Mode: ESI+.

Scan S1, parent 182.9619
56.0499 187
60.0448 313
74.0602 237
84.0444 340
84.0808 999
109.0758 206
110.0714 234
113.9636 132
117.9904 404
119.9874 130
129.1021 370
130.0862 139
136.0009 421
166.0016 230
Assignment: Unassigned. Eluted at 0.2 min.

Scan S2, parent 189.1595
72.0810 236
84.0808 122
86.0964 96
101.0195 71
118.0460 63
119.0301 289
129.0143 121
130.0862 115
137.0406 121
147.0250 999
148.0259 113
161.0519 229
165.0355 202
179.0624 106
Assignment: Ion formula probably C9H21N2O2+. Much of the strong signal is not assigned to this ion. Eluted at 0.3 min.

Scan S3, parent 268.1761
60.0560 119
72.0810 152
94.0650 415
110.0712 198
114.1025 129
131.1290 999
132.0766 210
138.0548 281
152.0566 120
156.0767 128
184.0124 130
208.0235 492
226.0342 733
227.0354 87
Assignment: Ion formula probably C12H22N5O2+. Eluted at 0.3 min.
Peaks:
  m/z 72.0810 C4H10N+
  m/z 94.0650 C6H8N+
  m/z 110.0712 C5H8N3+
  m/z 114.1025 C5H12N3+
  m/z 131.1290 C5H15N4+
  m/z 132.0766 C4H10N3O2+
  m/z 138.0548 C7H8NO2+
  m/z 152.0566 C5H6N5O+
  m/z 156.0767 C6H10N3O2+

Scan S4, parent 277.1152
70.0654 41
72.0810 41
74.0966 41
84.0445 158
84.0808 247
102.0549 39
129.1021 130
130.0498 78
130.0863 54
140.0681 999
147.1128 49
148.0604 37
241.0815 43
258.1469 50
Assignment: Ion formula probably C12H18N2NaO4+. Eluted at 0.3 min.
Peaks:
  m/z 70.0654 C4H8N+
  m/z 72.0810 C4H10N+
  m/z 74.0966 C4H12N+
  m/z 84.0445 C4H6NO+
  m/z 84.0808 C5H10N+
  m/z 129.1021 C6H13N2O+
  m/z 130.0498 C5H8NO3+
  m/z 130.0863 C6H12NO2+
  m/z 140.0681 C5H11NNaO2+
  m/z 147.1128 C6H15N2O2+

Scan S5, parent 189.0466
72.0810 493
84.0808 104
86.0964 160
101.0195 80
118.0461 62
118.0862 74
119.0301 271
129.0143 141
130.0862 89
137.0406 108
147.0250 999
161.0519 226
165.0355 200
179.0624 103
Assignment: Losses from the precursor: CO to 161.0519. Eluted at 0.3 min.

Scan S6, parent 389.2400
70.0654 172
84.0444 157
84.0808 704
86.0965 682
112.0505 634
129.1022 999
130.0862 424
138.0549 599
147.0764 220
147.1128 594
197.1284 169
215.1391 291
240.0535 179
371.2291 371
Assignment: [M+H]+ of C17H32N4O6; a weak lead is glutamylleucyllysine, CC(C)CC(NC(=O)C(N)CCC(=O)O)C(=O)NC(CCCCN)C(=O)O or something close to it. Eluted at 0.3 min.
Chance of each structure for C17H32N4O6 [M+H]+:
  glutamylleucyllysine, CC(C)CC(NC(=O)C(N)CCC(=O)O)C(=O)NC(CCCCN)C(=O)O (21%)
  leucylglutamyllysine, CC(C)CC(N)C(=O)NC(CCC(=O)O)C(=O)NC(CCCCN)C(=O)O (9%)
  glutamylisoleucyllysine, CCC(C)C(NC(=O)C(N)CCC(=O)O)C(=O)NC(CCCCN)C(=O)O (6%)
  IEK, CCC(C)C(N)C(=O)NC(CCC(=O)O)C(=O)NC(CCCCN)C(=O)O (4%)
  something else (60%)
Peaks:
  m/z 70.0654 C4H8N+
  m/z 84.0444 C4H6NO+
  m/z 84.0808 C5H10N+
  m/z 86.0965 C5H12N+
  m/z 112.0505 C4H6N3O+
  m/z 129.1022 C6H13N2O+
  m/z 130.0862 C6H12NO2+
  m/z 138.0549 C7H8NO2+
  m/z 147.0764 C5H11N2O3+
  m/z 147.1128 C6H15N2O2+
  m/z 197.1284 C10H17N2O2+
  m/z 215.1391 C10H19N2O3+
  m/z 371.2291 C17H31N4O5+ (loss of H2O)

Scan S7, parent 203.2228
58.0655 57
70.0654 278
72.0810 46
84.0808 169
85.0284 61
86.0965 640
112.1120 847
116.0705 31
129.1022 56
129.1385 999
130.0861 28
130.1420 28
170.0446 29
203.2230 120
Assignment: [M+H]+ of C10H26N4, probably Spermine, NCCCNCCCCNCCCN. Class: Organonitrogen compounds. Eluted at 0.3 min.
Chance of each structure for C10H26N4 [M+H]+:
  Spermine, NCCCNCCCCNCCCN (83%)
  something else (17%)
Peaks:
  m/z 58.0655 C3H8N+
  m/z 70.0654 C4H8N+
  m/z 72.0810 C4H10N+
  m/z 84.0808 C5H10N+
  m/z 86.0965 C5H12N+
  m/z 129.1385 C7H17N2+ from *CCCCNCCCN
  m/z 203.2230 precursor

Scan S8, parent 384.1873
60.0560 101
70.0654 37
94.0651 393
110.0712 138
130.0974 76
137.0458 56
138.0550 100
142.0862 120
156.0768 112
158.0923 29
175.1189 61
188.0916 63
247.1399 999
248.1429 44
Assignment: Ion formula probably C16H26N5O6+. This scan alone may not settle the call. Eluted at 0.3 min.
Peaks:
  m/z 94.0651 C6H8N+
  m/z 110.0712 C5H8N3+
  m/z 130.0974 C5H12N3O+
  m/z 137.0458 C5H5N4O+
  m/z 138.0550 C7H8NO2+
  m/z 142.0862 C7H12NO2+
  m/z 156.0768 C6H10N3O2+
  m/z 175.1189 C6H15N4O2+
  m/z 188.0916 C8H14NO4+
  m/z 247.1399 C9H19N4O4+

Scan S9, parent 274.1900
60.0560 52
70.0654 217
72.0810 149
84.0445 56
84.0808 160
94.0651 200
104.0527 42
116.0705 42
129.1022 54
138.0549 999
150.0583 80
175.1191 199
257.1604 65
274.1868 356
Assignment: By mass alone: 129.1022 C6H13N2O+, 94.0651 C6H8N+, 84.0808 C5H10N+, 84.0445 C4H6NO+, 72.0810 C4H10N+, 70.0654 C4H8N+. Often a marker: 84.0808 (lysine or pipecolate immonium), 70.0654 (proline immonium); isomers are possible. Eluted at 0.3 min.

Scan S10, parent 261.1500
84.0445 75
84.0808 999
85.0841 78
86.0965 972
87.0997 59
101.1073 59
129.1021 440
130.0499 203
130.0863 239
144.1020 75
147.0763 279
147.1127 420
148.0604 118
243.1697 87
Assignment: Not annotated. Eluted at 0.3 min.

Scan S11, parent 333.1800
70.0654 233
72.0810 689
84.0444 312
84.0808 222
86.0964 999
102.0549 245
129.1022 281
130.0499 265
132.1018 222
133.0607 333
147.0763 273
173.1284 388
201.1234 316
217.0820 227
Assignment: Candidate ion formulas, none certain: C18H25N2O4+ 0.68. The first would be C18H24N2O4 as [M+H]+. Assuming C18H25N2O4+: assigned ions: 201.1234 C9H17N2O3+, 173.1284 C8H17N2O2+, 147.0763 C5H11N2O3+, 133.0607 C4H9N2O3+, 132.1018 C6H14NO2+, 130.0499 C5H8NO3+, 129.1022 C6H13N2O+, 102.0549 C4H8NO2+, 86.0964 C5H12N+, 84.0808 C5H10N+, 84.0444 C4H6NO+, 72.0810 C4H10N+, 70.0654 C4H8N+. Eluted at 0.3 min.

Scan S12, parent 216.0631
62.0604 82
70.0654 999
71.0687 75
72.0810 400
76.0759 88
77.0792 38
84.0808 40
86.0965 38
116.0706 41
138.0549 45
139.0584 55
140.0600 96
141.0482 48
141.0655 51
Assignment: [M+H]+ of C5H14NO6P, probably glycerol-3-phosphoethanolamine, NCCOP(=O)(O)OCC(O)CO. This scan alone may not settle the call. Eluted at 0.3 min.
Chance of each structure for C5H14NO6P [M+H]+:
  glycerol-3-phosphoethanolamine, NCCOP(=O)(O)OCC(O)CO (84%)
  something else (16%)
Peaks:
  m/z 62.0604 C2H8NO+
  m/z 70.0654 C4H8N+
  m/z 72.0810 C4H10N+
  m/z 76.0759 C3H10NO+
  m/z 84.0808 C5H10N+
  m/z 116.0706 C5H10NO2+ (loss of H5O4P)

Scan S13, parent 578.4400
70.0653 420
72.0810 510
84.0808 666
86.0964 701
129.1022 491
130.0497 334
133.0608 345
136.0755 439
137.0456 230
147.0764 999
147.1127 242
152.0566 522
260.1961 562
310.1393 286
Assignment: By mass alone: 147.1127 C6H15N2O2+, 147.0764 C5H11N2O3+, 137.0456 C5H5N4O+, 136.0755 C8H10NO+, 130.0497 C5H8NO3+, 129.1022 C6H13N2O+, 86.0964 C5H12N+, 84.0808 C5H10N+, 72.0810 C4H10N+, 70.0653 C4H8N+. Often a marker: 136.0755 (tyrosine immonium), 86.0964 (leucine or isoleucine immonium), 84.0808 (lysine or pipecolate immonium); isomers are possible. Eluted at 0.3 min.

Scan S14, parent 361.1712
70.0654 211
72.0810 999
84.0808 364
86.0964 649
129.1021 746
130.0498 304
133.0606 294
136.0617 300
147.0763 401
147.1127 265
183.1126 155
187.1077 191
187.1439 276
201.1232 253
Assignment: C14H25N4O7+; most likely C14H24N4O7 as [M+H]+. No structure assigned. Eluted at 0.3 min.
Chance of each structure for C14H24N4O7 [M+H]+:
  Glu-Val-Asn, CC(C)C(NC(=O)C(N)CCC(=O)O)C(=O)NC(CC(N)=O)C(=O)O (9%)
  Glu-Asn-Val, CC(C)C(NC(=O)C(CC(N)=O)NC(=O)C(N)CCC(=O)O)C(=O)O (3%)
  something else (88%)
Peaks:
  m/z 70.0654 C4H8N+
  m/z 72.0810 C4H10N+
  m/z 84.0808 C5H10N+
  m/z 86.0964 C5H12N+
  m/z 129.1021 C6H13N2O+
  m/z 130.0498 C5H8NO3+
  m/z 133.0606 C4H9N2O3+
  m/z 147.0763 C5H11N2O3+
  m/z 147.1127 C6H15N2O2+
  m/z 183.1126 C9H15N2O2+
  m/z 187.1077 C8H15N2O3+
  m/z 187.1439 C9H19N2O2+
  m/z 201.1232 C9H17N2O3+

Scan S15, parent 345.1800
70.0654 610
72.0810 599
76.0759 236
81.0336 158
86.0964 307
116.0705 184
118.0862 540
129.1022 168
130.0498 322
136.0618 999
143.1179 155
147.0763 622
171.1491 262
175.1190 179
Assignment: Ion formula probably C19H25N2O4+. The call may need more than this one scan. Eluted at 0.4 min.
Peaks:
  m/z 70.0654 C4H8N+
  m/z 72.0810 C4H10N+
  m/z 76.0759 C3H10NO+
  m/z 81.0336 C5H5O+
  m/z 86.0964 C5H12N+
  m/z 116.0705 C5H10NO2+
  m/z 118.0862 C5H12NO2+
  m/z 129.1022 C6H13N2O+
  m/z 130.0498 C5H8NO3+
  m/z 143.1179 C7H15N2O+
  m/z 147.0763 C5H11N2O3+
  m/z 171.1491 C9H19N2O+

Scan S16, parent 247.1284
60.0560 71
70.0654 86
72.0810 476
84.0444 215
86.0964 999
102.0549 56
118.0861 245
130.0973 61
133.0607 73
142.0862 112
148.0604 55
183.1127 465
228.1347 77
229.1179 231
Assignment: C10H19N2O5+; most likely C10H18N2O5 as [M+H]+. No structure assigned. Class: Carboxylic acids and derivatives. Eluted at 0.4 min.
Chance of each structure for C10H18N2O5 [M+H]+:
  Ile-Asp, CCC(C)C(N)C(=O)NC(CC(=O)O)C(=O)O (13%)
  Leu-Asp, CC(C)CC(N)C(=O)NC(CC(=O)O)C(=O)O (11%)
  Asp-Ile, CCC(C)C(NC(=O)C(N)CC(=O)O)C(=O)O (7%)
  something else (69%)
Peaks:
  m/z 70.0654 C4H8N+
  m/z 72.0810 C4H10N+
  m/z 84.0444 C4H6NO+
  m/z 86.0964 C5H12N+
  m/z 102.0549 C4H8NO2+
  m/z 118.0861 C5H12NO2+
  m/z 133.0607 C4H9N2O3+
  m/z 142.0862 C7H12NO2+
  m/z 148.0604 C5H10NO4+ (loss of C5H9NO)
  m/z 183.1127 C9H15N2O2+ (loss of CH2O2 + H2O)
  m/z 229.1179 C10H17N2O4+ (loss of H2O)

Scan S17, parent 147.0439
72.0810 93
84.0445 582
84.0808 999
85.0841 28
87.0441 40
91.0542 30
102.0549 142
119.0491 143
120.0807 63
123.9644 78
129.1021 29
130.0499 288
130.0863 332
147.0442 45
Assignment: Losses from the precursor: CO to 119.0491. By mass alone: 84.0808 C5H10N+, 84.0445 C4H6NO+, 72.0810 C4H10N+. Often a marker: 84.0808 (lysine or pipecolate immonium), 84.0445 (glutamate or glutamine fragment); isomers are possible. Eluted at 0.4 min.

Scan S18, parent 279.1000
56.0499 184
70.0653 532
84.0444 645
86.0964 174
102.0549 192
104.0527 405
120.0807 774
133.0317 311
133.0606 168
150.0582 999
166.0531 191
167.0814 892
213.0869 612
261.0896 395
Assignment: [M+H]+ of C10H18N2O5S; a weak lead is Glu-Met, CSCCC(NC(=O)C(N)CCC(=O)O)C(=O)O or something close to it. Eluted at 0.4 min.
Chance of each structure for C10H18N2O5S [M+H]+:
  Glu-Met, CSCCC(NC(=O)C(N)CCC(=O)O)C(=O)O (51%)
  gamma-Glutamylmethionine, CSCCC(NC(=O)CCC(N)C(=O)O)C(=O)O (5%)
  something else (44%)
Peaks:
  m/z 56.0499 C3H6N+
  m/z 70.0653 C4H8N+
  m/z 84.0444 C4H6NO+
  m/z 86.0964 C5H12N+
  m/z 102.0549 C4H8NO2+
  m/z 104.0527 C4H10NS+
  m/z 120.0807 C8H10N+
  m/z 133.0317 C5H9O2S+
  m/z 133.0606 C4H9N2O3+
  m/z 150.0582 C5H12NO2S+
  m/z 166.0531 C5H12NO3S+
  m/z 167.0814 C8H11N2O2+
  m/z 213.0869 C9H13N2O4+ (loss of CH6OS)
  m/z 261.0896 C10H17N2O4S+ (loss of H2O)

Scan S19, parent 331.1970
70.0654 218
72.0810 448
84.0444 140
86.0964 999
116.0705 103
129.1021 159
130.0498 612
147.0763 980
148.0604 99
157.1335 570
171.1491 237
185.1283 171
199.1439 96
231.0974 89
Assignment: [M+H]+ of C14H26N4O5; a weak lead is Ile-Ala-Gln, CCC(C)C(N)C(=O)NC(C)C(=O)NC(CCC(N)=O)C(=O)O or something close to it. Eluted at 0.4 min.
Chance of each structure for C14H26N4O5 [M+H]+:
  Ile-Ala-Gln, CCC(C)C(N)C(=O)NC(C)C(=O)NC(CCC(N)=O)C(=O)O (38%)
  something else (62%)
Peaks:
  m/z 70.0654 C4H8N+
  m/z 72.0810 C4H10N+
  m/z 84.0444 C4H6NO+
  m/z 86.0964 C5H12N+
  m/z 116.0705 C5H10NO2+
  m/z 129.1021 C6H13N2O+
  m/z 130.0498 C5H8NO3+
  m/z 147.0763 C5H11N2O3+
  m/z 148.0604 C5H10NO4+
  m/z 157.1335 C8H17N2O+
  m/z 171.1491 C9H19N2O+
  m/z 185.1283 C9H17N2O2+
  m/z 199.1439 C10H19N2O2+
  m/z 231.0974 C9H15N2O5+

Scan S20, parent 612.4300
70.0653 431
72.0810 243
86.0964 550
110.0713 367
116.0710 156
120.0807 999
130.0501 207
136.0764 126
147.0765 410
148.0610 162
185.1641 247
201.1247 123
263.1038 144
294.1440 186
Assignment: By mass alone: 147.0765 C5H11N2O3+, 130.0501 C5H8NO3+, 120.0807 C8H10N+, 116.0710 C5H10NO2+, 110.0713 C5H8N3+, 86.0964 C5H12N+, 72.0810 C4H10N+, 70.0653 C4H8N+. Often a marker: 120.0807 (phenylalanine immonium), 110.0713 (histidine immonium), 86.0964 (leucine or isoleucine immonium); isomers are possible. Eluted at 0.5 min.

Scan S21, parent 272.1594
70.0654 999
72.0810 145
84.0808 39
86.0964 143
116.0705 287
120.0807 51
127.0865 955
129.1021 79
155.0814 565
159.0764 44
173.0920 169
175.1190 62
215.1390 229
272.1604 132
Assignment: [M+H]+ of C12H21N3O4; a weak lead is Gly-Pro-Val, CC(C)C(NC(=O)C1CCCN1C(=O)CN)C(=O)O or something close to it. Eluted at 0.5 min.
Chance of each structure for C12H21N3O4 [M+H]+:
  Gly-Pro-Val, CC(C)C(NC(=O)C1CCCN1C(=O)CN)C(=O)O (67%)
  something else (33%)
Peaks:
  m/z 70.0654 C4H8N+
  m/z 72.0810 C4H10N+
  m/z 86.0964 C5H12N+
  m/z 116.0705 C5H10NO2+
  m/z 120.0807 C8H10N+
  m/z 127.0865 C6H11N2O+
  m/z 129.1021 C6H13N2O+
  m/z 155.0814 C7H11N2O2+
  m/z 159.0764 C6H11N2O3+
  m/z 173.0920 C7H13N2O3+ (loss of C5H9NO)
  m/z 215.1390 C10H19N2O3+ (loss of C2H3NO)
  m/z 272.1604 precursor

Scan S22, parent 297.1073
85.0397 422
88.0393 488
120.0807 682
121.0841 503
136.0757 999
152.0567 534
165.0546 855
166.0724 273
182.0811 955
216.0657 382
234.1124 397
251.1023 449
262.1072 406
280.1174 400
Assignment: [M+H]+ of C13H16N2O6; a weak lead is Aspartyltyrosine, NC(CC(=O)O)C(=O)NC(Cc1ccc(O)cc1)C(=O)O or something close to it. Class: Carboxylic acids and derivatives. Eluted at 0.5 min.
Chance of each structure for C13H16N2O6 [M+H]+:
  Aspartyltyrosine, NC(CC(=O)O)C(=O)NC(Cc1ccc(O)cc1)C(=O)O (69%)
  NC(CC(=O)NC(Cc1ccc(O)cc1)C(=O)O)C(=O)O (4%)
  something else (27%)
Peaks:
  m/z 85.0397 C3H5N2O+
  m/z 88.0393 C3H6NO2+
  m/z 120.0807 C8H10N+
  m/z 136.0757 C8H10NO+
  m/z 165.0546 C9H9O3+
  m/z 182.0811 C9H12NO3+
  m/z 216.0657 C12H10NO3+ (loss of CH7NO3)
  m/z 251.1023 C12H15N2O4+ (loss of CH2O2)

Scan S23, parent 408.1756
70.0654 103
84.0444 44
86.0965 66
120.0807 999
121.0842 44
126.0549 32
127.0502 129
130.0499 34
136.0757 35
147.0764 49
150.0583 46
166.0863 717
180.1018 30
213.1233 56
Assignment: C19H26N3O7+; most likely C19H25N3O7 as [M+H]+. No structure assigned. Eluted at 0.5 min.
Peaks:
  m/z 70.0654 C4H8N+
  m/z 84.0444 C4H6NO+
  m/z 86.0965 C5H12N+
  m/z 120.0807 C8H10N+
  m/z 127.0502 C5H7N2O2+
  m/z 147.0764 C5H11N2O3+
  m/z 166.0863 C9H12NO2+
  m/z 213.1233 C10H17N2O3+

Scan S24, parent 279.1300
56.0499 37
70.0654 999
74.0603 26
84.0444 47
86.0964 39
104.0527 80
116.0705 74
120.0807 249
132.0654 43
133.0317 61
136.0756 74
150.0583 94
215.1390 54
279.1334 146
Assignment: By mass alone: 136.0756 C8H10NO+, 120.0807 C8H10N+, 116.0705 C5H10NO2+, 70.0654 C4H8N+. Often a marker: 120.0807 (phenylalanine immonium), 70.0654 (proline immonium); isomers are possible. Eluted at 0.5 min.

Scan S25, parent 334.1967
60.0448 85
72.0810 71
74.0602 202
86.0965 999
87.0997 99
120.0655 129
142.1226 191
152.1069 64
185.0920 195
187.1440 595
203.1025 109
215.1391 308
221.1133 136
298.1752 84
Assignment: [M+H]+ of C14H27N3O6; a weak lead is Leu-Thr-Thr, CC(C)CC(N)C(=O)NC(C(=O)NC(C(=O)O)C(C)O)C(C)O or something close to it. Eluted at 0.5 min.
Chance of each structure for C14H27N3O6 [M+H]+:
  Leu-Thr-Thr, CC(C)CC(N)C(=O)NC(C(=O)NC(C(=O)O)C(C)O)C(C)O (28%)
  Ile-Thr-Thr, CCC(C)C(N)C(=O)NC(C(=O)NC(C(=O)O)C(C)O)C(C)O (8%)
  something else (64%)
Peaks:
  m/z 60.0448 C2H6NO+
  m/z 72.0810 C4H10N+
  m/z 74.0602 C3H8NO+
  m/z 86.0965 C5H12N+
  m/z 120.0655 C4H10NO3+
  m/z 142.1226 C8H16NO+
  m/z 152.1069 C9H14NO+
  m/z 185.0920 C8H13N2O3+
  m/z 187.1440 C9H19N2O2+
  m/z 203.1025 C8H15N2O4+
  m/z 215.1391 C10H19N2O3+
  m/z 221.1133 C8H17N2O5+
  m/z 298.1752 C14H24N3O4+ (loss of 2 H2O)

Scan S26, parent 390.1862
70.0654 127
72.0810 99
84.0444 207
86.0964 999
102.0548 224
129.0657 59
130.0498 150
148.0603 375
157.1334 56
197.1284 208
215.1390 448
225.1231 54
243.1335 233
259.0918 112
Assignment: [M+H]+ of C16H27N3O8; a weak lead is Leu-Glu-Glu, CC(C)CC(N)C(=O)NC(CCC(=O)O)C(=O)NC(CCC(=O)O)C(=O)O or something close to it. Eluted at 0.5 min.
Chance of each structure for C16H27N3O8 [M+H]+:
  Leu-Glu-Glu, CC(C)CC(N)C(=O)NC(CCC(=O)O)C(=O)NC(CCC(=O)O)C(=O)O (40%)
  Ile-Glu-Glu, CCC(C)C(N)C(=O)NC(CCC(=O)O)C(=O)NC(CCC(=O)O)C(=O)O (6%)
  something else (54%)
Peaks:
  m/z 70.0654 C4H8N+
  m/z 72.0810 C4H10N+
  m/z 84.0444 C4H6NO+
  m/z 86.0964 C5H12N+
  m/z 102.0548 C4H8NO2+
  m/z 129.0657 C5H9N2O2+
  m/z 130.0498 C5H8NO3+
  m/z 148.0603 C5H10NO4+
  m/z 157.1334 C8H17N2O+
  m/z 197.1284 C10H17N2O2+
  m/z 215.1390 C10H19N2O3+
  m/z 225.1231 C11H17N2O3+
  m/z 243.1335 C11H19N2O4+
  m/z 259.0918 C10H15N2O6+

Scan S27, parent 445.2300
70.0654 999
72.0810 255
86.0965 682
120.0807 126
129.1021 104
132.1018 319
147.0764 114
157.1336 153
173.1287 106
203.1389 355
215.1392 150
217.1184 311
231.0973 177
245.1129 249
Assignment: Ion formula probably C19H33N4O8+. Eluted at 0.5 min.
Peaks:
  m/z 70.0654 C4H8N+
  m/z 72.0810 C4H10N+
  m/z 86.0965 C5H12N+
  m/z 120.0807 C8H10N+
  m/z 129.1021 C6H13N2O+
  m/z 132.1018 C6H14NO2+
  m/z 147.0764 C5H11N2O3+
  m/z 157.1336 C8H17N2O+
  m/z 173.1287 C8H17N2O2+
  m/z 203.1389 C9H19N2O3+
  m/z 215.1392 C10H19N2O3+
  m/z 217.1184 C9H17N2O4+
  m/z 231.0973 C9H15N2O5+
  m/z 245.1129 C10H17N2O5+

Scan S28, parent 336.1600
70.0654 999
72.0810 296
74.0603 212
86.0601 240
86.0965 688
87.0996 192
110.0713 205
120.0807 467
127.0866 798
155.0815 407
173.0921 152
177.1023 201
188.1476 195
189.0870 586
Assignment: By mass alone: 173.0921 C7H13N2O3+, 155.0815 C7H11N2O2+, 127.0866 C6H11N2O+, 120.0807 C8H10N+, 110.0713 C5H8N3+, 86.0965 C5H12N+, 86.0601 C4H8NO+, 74.0603 C3H8NO+, 72.0810 C4H10N+, 70.0654 C4H8N+. Often a marker: 120.0807 (phenylalanine immonium), 110.0713 (histidine immonium), 86.0965 (leucine or isoleucine immonium); isomers are possible. Eluted at 0.5 min.

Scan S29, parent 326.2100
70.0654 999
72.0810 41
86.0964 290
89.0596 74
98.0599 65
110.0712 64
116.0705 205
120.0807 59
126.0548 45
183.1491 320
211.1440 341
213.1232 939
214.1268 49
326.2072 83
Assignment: Candidate ion formulas, none certain: C13H32N3O4S+ 0.13. By mass alone: 120.0807 C8H10N+, 116.0705 C5H10NO2+, 110.0712 C5H8N3+, 98.0599 C5H8NO+, 89.0596 C4H9O2+, 86.0964 C5H12N+, 70.0654 C4H8N+. Often a marker: 86.0964 (leucine or isoleucine immonium), 70.0654 (proline immonium); isomers are possible. Eluted at 0.6 min.

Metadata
Source given for the study: environmental samples
Instrument: Q Exactive
Preparation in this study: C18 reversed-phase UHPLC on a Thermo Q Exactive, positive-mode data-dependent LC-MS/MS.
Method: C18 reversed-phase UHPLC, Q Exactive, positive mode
Data set: EMP 500 Metabolomics
